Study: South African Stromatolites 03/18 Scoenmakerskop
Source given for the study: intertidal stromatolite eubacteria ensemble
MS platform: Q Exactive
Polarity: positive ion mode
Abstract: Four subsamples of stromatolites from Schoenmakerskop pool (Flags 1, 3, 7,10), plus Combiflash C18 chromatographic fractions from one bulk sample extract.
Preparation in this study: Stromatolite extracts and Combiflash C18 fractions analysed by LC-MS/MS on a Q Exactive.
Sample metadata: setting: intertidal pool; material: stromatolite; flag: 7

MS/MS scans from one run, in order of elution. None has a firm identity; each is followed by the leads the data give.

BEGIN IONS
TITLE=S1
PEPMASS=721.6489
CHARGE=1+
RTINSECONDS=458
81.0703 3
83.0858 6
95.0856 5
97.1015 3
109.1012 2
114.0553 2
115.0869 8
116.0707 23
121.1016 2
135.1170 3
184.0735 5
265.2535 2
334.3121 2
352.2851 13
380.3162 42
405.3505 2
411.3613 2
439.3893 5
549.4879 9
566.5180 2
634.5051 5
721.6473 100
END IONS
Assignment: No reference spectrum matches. Formula: undetermined. By mass alone: 135.1170 C10H15+, 116.0707 C5H10NO2+, 115.0869 C5H11N2O+, 109.1012 C8H13+, 97.1015 C7H13+, 95.0856 C7H11+, 83.0858 C6H11+, 81.0703 C6H9+.

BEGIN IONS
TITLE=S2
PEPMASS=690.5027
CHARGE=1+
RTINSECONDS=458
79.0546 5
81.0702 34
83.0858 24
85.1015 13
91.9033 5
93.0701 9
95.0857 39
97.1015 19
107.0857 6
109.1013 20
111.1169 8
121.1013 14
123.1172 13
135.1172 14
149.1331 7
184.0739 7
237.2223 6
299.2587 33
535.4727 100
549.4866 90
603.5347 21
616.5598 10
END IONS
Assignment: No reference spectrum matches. Formula: undetermined. By mass alone: 149.1331 C11H17+, 135.1172 C10H15+, 123.1172 C9H15+, 121.1013 C9H13+, 111.1169 C8H15+, 109.1013 C8H13+, 107.0857 C8H11+, 97.1015 C7H13+, 95.0857 C7H11+, 93.0701 C7H9+, 85.1015 C6H13+, 83.0858 C6H11+, 81.0702 C6H9+, 79.0546 C6H7+.

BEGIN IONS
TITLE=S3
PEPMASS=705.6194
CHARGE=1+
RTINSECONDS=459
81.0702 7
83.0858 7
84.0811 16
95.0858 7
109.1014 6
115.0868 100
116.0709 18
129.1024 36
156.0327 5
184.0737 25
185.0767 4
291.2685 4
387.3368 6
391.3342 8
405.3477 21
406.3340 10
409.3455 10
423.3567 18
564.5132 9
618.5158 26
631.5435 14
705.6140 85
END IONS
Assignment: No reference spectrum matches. Formula: undetermined. By mass alone: 129.1024 C6H13N2O+, 116.0709 C5H10NO2+, 115.0868 C5H11N2O+, 109.1014 C8H13+, 95.0858 C7H11+, 84.0811 C5H10N+, 83.0858 C6H11+, 81.0702 C6H9+. Possible markers: 84.0811 (lysine or pipecolate immonium).

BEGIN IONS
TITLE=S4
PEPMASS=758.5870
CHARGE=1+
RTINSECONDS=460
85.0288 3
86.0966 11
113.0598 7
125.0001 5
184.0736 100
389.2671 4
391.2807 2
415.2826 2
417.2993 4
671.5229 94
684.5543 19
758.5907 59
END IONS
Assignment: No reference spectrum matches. Tentative formulas, best first: C39H81N3NaO9+ (96% of fragment height). Top candidate: [M+Na]+ of C39H81N3O9. If C39H81N3NaO9+: peaks explained: 684.5543 C38H74N3O7+, 671.5229 C37H71N2O8+, 113.0598 C6H9O2+, 86.0966 C5H12N+.

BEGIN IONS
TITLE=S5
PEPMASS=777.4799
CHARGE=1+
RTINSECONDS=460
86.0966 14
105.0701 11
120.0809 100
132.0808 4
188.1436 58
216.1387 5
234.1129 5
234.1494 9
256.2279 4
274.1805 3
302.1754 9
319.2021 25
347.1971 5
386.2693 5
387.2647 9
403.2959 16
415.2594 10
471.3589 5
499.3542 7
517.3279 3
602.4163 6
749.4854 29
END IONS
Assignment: Likely formula C44H64N4O8 ([M+H]+, ion C44H65N4O8+). Likely class: Peptidomimetics. Estimated probability 0.81.
Peak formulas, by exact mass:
  86.0966: C5H12N+
  105.0701: C8H9+
  120.0809: C8H10N+
  188.1436: C13H18N+
  216.1387: C14H18NO+
  234.1129: C13H16NO3+
  234.1494: C14H20NO2+
  302.1754: C18H24NO3+
  319.2021: C18H27N2O3+
  347.1971: C19H27N2O4+
  386.2693: C24H36NO3+
  387.2647: C23H35N2O3+
  403.2959: C24H39N2O3+
  415.2594: C24H35N2O4+
  471.3589: C29H47N2O3+
  499.3542: C30H47N2O4+
  602.4163: C34H56N3O6+ (loss of C10H9NO2)
  749.4854: C43H65N4O7+ (loss of CO)

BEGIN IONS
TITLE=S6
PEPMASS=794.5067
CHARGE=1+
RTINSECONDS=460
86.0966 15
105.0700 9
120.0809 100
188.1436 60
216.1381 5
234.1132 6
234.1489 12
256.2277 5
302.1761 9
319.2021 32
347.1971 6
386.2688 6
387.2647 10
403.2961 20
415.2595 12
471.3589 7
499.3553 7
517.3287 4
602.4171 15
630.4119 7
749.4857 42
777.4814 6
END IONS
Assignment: Likely formula C44H64N4O8 ([M+NH4]+, ion C44H68N5O8+). Estimated probability 0.76.
Peak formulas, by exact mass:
  86.0966: C5H12N+
  105.0700: C8H9+
  120.0809: C8H10N+
  188.1436: C13H18N+
  216.1381: C14H18NO+
  234.1132: C13H16NO3+
  234.1489: C14H20NO2+
  256.2277: C15H30NO2+
  302.1761: C18H24NO3+
  319.2021: C18H27N2O3+
  347.1971: C19H27N2O4+
  386.2688: C24H36NO3+
  387.2647: C23H35N2O3+
  403.2961: C24H39N2O3+
  415.2595: C24H35N2O4+
  471.3589: C29H47N2O3+
  499.3553: C30H47N2O4+
  517.3287: C29H45N2O6+
  602.4171: C34H56N3O6+ (loss of C10H12N2O2)
  630.4119: C35H56N3O7+ (loss of C9H12N2O)
  749.4857: C43H65N4O7+ (loss of CH3NO)
  777.4814: C44H65N4O8+ (loss of NH3)

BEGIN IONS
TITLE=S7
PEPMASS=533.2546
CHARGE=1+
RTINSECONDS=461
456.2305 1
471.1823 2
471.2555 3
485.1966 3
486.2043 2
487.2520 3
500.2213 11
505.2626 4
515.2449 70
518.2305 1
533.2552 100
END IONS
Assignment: Likely formula C33H32N4O3 ([M+H]+, ion C33H33N4O3+). Likely class: Tetrapyrroles and derivatives. Estimated probability 0.81.
Peak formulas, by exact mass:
  471.2555: C32H31N4+ (loss of CH2O3)
  500.2213: C32H28N4O2+•
  515.2449: C33H31N4O2+ (loss of H2O)
  533.2552: C33H33N4O3+ (precursor)

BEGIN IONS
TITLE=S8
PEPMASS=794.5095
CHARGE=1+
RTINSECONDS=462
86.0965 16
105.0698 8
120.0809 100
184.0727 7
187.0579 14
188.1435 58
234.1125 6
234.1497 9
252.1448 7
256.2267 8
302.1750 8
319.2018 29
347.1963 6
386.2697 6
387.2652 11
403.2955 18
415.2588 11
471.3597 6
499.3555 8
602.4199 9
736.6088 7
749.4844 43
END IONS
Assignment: Likely formula C44H64N4O8 ([M+NH4]+, ion C44H68N5O8+). Estimated probability 0.75.
Peak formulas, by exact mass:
  86.0965: C5H12N+
  105.0698: C8H9+
  120.0809: C8H10N+
  184.0727: C7H10N3O3+
  188.1435: C13H18N+
  234.1125: C13H16NO3+
  234.1497: C14H20NO2+
  256.2267: C15H30NO2+
  302.1750: C18H24NO3+
  319.2018: C18H27N2O3+
  347.1963: C19H27N2O4+
  386.2697: C24H36NO3+
  387.2652: C23H35N2O3+
  403.2955: C24H39N2O3+
  415.2588: C24H35N2O4+
  471.3597: C29H47N2O3+
  602.4199: C39H56NO4+ (loss of C5H12N4O4)
  749.4844: C43H65N4O7+ (loss of CH3NO)

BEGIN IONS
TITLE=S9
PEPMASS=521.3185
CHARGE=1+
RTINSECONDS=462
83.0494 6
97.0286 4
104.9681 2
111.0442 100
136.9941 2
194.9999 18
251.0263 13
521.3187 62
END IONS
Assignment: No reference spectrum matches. Tentative formulas, best first: C23H45N4O9+ (86% of fragment height). By mass alone: 111.0442 C6H7O2+, 83.0494 C5H7O+.

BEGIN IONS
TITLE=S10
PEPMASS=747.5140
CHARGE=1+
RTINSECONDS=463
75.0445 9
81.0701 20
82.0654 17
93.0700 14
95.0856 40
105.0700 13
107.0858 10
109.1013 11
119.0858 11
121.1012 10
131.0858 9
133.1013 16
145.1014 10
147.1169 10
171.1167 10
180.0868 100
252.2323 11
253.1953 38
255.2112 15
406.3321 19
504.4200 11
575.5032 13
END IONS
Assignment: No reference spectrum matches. Formula: undetermined. By mass alone: 171.1167 C13H15+, 147.1169 C11H15+, 145.1014 C11H13+, 133.1013 C10H13+, 131.0858 C10H11+, 121.1012 C9H13+, 119.0858 C9H11+, 109.1013 C8H13+, 107.0858 C8H11+, 105.0700 C8H9+, 95.0856 C7H11+, 93.0700 C7H9+, 82.0654 C5H8N+, 81.0701 C6H9+, 75.0445 C3H7O2+.

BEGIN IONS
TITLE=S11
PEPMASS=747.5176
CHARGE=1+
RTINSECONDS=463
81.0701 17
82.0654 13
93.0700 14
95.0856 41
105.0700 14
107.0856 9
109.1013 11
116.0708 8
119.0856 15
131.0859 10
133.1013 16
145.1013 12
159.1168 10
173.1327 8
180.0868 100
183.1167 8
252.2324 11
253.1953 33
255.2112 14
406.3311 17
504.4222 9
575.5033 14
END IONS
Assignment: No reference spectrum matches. Tentative formulas, best first: C42H71N2O9+ (100% of fragment height). By mass alone: 173.1327 C13H17+, 159.1168 C12H15+, 145.1013 C11H13+, 133.1013 C10H13+, 131.0859 C10H11+, 119.0856 C9H11+, 116.0708 C5H10NO2+, 109.1013 C8H13+, 107.0856 C8H11+, 105.0700 C8H9+, 95.0856 C7H11+, 93.0700 C7H9+, 82.0654 C5H8N+, 81.0701 C6H9+.

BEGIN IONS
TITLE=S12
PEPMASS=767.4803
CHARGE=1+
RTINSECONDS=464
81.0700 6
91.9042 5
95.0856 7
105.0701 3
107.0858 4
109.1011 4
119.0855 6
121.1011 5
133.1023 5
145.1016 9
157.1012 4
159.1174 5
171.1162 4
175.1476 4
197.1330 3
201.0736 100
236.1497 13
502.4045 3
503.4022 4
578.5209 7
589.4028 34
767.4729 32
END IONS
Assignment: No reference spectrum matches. Formula: undetermined. By mass alone: 159.1174 C12H15+, 145.1016 C11H13+, 121.1011 C9H13+, 119.0855 C9H11+, 95.0856 C7H11+, 81.0700 C6H9+.

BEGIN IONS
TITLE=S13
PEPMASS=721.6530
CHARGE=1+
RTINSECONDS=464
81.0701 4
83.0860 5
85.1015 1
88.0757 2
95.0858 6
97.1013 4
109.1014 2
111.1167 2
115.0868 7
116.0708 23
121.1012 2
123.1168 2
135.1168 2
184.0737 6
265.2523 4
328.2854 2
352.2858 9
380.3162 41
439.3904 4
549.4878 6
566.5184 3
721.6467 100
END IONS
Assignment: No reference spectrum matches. Formula: undetermined. By mass alone: 135.1168 C10H15+, 121.1012 C9H13+, 116.0708 C5H10NO2+, 115.0868 C5H11N2O+, 109.1014 C8H13+, 97.1013 C7H13+, 95.0858 C7H11+, 83.0860 C6H11+, 81.0701 C6H9+.

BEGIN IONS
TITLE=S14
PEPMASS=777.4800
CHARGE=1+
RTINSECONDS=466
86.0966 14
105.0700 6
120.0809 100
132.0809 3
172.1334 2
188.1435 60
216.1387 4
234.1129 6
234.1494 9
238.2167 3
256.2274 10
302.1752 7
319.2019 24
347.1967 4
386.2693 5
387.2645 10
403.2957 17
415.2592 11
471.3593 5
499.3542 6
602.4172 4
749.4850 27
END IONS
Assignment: Likely formula C44H64N4O8 ([M+H]+, ion C44H65N4O8+). Likely class: Peptidomimetics. Estimated probability 0.81.
Peak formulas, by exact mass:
  86.0966: C5H12N+
  105.0700: C8H9+
  120.0809: C8H10N+
  188.1435: C13H18N+
  216.1387: C14H18NO+
  234.1129: C13H16NO3+
  234.1494: C14H20NO2+
  256.2274: C15H30NO2+
  302.1752: C18H24NO3+
  319.2019: C18H27N2O3+
  347.1967: C19H27N2O4+
  386.2693: C24H36NO3+
  387.2645: C23H35N2O3+
  403.2957: C24H39N2O3+
  415.2592: C24H35N2O4+
  471.3593: C29H47N2O3+
  499.3542: C30H47N2O4+
  602.4172: C34H56N3O6+ (loss of C10H9NO2)
  749.4850: C43H65N4O7+ (loss of CO)

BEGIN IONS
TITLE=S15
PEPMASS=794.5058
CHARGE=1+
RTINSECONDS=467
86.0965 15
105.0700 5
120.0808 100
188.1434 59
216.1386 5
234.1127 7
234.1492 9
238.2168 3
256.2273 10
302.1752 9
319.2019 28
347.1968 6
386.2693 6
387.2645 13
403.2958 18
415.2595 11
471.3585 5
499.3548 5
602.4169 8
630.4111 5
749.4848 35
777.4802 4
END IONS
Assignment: Likely formula C44H64N4O8 ([M+NH4]+, ion C44H68N5O8+). Estimated probability 0.76.
Peak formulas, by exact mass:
  86.0965: C5H12N+
  105.0700: C8H9+
  120.0808: C8H10N+
  188.1434: C13H18N+
  216.1386: C14H18NO+
  234.1127: C13H16NO3+
  234.1492: C14H20NO2+
  256.2273: C15H30NO2+
  302.1752: C18H24NO3+
  319.2019: C18H27N2O3+
  347.1968: C19H27N2O4+
  386.2693: C24H36NO3+
  387.2645: C23H35N2O3+
  403.2958: C24H39N2O3+
  415.2595: C24H35N2O4+
  471.3585: C29H47N2O3+
  499.3548: C30H47N2O4+
  602.4169: C34H56N3O6+ (loss of C10H12N2O2)
  630.4111: C35H56N3O7+ (loss of C9H12N2O)
  749.4848: C43H65N4O7+ (loss of CH3NO)

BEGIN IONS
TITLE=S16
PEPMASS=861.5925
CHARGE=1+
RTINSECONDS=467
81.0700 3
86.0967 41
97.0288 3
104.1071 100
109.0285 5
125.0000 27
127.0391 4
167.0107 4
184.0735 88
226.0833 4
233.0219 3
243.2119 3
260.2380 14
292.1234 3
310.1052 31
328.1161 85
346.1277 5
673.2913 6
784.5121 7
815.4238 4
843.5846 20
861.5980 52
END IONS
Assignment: Ion formula probably C45H86N2O11P+. Estimated probability 0.73.
Peak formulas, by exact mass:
  86.0967: C5H12N+
  104.1071: C5H14NO+
  109.0285: C6H5O2+
  125.0000: C2H6O4P+
  127.0391: C6H7O3+
  184.0735: C5H15NO4P+
  226.0833: C7H17NO5P+
  260.2380: C18H30N+
  310.1052: C11H21NO7P+
  328.1161: C11H23NO8P+
  784.5121: C42H75NO10P+ (loss of C3H11NO)
  843.5846: C45H84N2O10P+ (loss of H2O)
  861.5980: C45H86N2O11P+ (precursor)

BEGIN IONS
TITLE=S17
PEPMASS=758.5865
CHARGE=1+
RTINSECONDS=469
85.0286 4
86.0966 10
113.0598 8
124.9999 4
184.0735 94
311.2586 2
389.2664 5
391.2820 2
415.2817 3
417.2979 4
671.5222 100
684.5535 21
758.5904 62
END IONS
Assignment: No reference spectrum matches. Tentative formulas, best first: C39H81N3NaO9+ (96% of fragment height). Top candidate: [M+Na]+ of C39H81N3O9. If C39H81N3NaO9+: assigned ions: 684.5535 C38H74N3O7+, 671.5222 C37H71N2O8+, 113.0598 C6H9O2+, 86.0966 C5H12N+, 85.0286 C4H5O2+.

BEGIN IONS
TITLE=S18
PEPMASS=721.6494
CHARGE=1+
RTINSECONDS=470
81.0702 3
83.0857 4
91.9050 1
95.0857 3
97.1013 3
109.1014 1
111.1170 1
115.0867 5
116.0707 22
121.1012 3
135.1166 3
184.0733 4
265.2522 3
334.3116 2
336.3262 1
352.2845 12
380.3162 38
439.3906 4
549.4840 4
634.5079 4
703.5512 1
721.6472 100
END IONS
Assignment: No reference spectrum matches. Formula: undetermined. By mass alone: 135.1166 C10H15+, 121.1012 C9H13+, 116.0707 C5H10NO2+, 115.0867 C5H11N2O+, 97.1013 C7H13+, 95.0857 C7H11+, 83.0857 C6H11+, 81.0702 C6H9+.

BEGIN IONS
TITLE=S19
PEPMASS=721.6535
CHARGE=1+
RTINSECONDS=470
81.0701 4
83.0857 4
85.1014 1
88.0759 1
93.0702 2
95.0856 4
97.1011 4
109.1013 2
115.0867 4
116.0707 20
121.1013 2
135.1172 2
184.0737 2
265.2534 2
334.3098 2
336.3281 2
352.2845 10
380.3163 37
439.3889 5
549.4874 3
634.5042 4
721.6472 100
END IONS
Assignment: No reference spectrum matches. Formula: undetermined. By mass alone: 135.1172 C10H15+, 121.1013 C9H13+, 116.0707 C5H10NO2+, 115.0867 C5H11N2O+, 109.1013 C8H13+, 97.1011 C7H13+, 95.0856 C7H11+, 83.0857 C6H11+, 81.0701 C6H9+.

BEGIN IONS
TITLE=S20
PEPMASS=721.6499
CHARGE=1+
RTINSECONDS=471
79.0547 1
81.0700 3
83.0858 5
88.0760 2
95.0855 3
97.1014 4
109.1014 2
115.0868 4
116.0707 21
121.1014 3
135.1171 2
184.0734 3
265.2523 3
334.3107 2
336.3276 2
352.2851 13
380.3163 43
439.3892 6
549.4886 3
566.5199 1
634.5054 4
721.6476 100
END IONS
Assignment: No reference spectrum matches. Formula: undetermined. By mass alone: 135.1171 C10H15+, 121.1014 C9H13+, 116.0707 C5H10NO2+, 115.0868 C5H11N2O+, 97.1014 C7H13+, 95.0855 C7H11+, 83.0858 C6H11+, 81.0700 C6H9+.

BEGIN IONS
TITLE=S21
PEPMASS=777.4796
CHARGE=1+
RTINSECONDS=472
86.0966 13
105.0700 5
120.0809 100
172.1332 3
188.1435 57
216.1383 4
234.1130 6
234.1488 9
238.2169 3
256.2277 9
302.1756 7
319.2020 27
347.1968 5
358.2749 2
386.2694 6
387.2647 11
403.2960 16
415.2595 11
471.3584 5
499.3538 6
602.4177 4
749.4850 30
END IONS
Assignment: Likely formula C44H64N4O8 ([M+H]+, ion C44H65N4O8+). Likely class: Peptidomimetics. Estimated probability 0.81.
Peak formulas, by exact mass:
  86.0966: C5H12N+
  105.0700: C8H9+
  120.0809: C8H10N+
  188.1435: C13H18N+
  234.1130: C13H16NO3+
  234.1488: C14H20NO2+
  256.2277: C15H30NO2+
  302.1756: C18H24NO3+
  319.2020: C18H27N2O3+
  347.1968: C19H27N2O4+
  386.2694: C24H36NO3+
  387.2647: C23H35N2O3+
  403.2960: C24H39N2O3+
  415.2595: C24H35N2O4+
  471.3584: C29H47N2O3+
  499.3538: C30H47N2O4+
  602.4177: C34H56N3O6+ (loss of C10H9NO2)
  749.4850: C43H65N4O7+ (loss of CO)

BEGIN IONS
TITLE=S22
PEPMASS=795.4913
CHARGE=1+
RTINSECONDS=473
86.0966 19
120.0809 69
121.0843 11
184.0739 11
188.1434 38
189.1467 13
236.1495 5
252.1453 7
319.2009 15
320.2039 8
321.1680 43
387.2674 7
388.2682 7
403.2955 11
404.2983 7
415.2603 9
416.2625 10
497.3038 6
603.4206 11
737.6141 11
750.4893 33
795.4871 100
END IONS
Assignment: Ion formula probably C44H67N4O9+. This ion alone may not settle the call. Estimated probability 0.54.
Peak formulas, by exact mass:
  86.0966: C5H12N+
  120.0809: C8H10N+
  188.1434: C13H18N+
  236.1495: C10H22NO5+
  252.1453: C10H22NO6+
  319.2009: C18H27N2O3+
  321.1680: C16H23N3O4+•
  403.2955: C24H39N2O3+
  415.2603: C24H35N2O4+
  416.2625: C19H36N4O6+•
  795.4871: C44H67N4O9+ (precursor)
